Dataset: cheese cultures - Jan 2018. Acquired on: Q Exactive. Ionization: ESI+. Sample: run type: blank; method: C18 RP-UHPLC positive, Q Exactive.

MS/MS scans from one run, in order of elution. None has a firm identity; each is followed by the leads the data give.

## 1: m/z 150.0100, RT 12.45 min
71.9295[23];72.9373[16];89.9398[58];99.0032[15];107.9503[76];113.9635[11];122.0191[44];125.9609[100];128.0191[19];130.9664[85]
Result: Likely inorganic or metal-containing ion.

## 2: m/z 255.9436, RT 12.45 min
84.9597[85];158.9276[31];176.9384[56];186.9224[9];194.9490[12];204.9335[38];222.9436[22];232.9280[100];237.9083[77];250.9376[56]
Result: Likely inorganic or metal-containing ion.

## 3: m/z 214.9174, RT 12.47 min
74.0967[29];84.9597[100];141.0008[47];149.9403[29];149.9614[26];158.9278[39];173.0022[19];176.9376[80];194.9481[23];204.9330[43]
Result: Likely inorganic or metal-containing ion.

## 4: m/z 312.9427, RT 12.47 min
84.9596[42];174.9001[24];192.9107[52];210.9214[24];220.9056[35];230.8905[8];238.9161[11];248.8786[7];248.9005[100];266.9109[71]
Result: Likely inorganic or metal-containing ion.
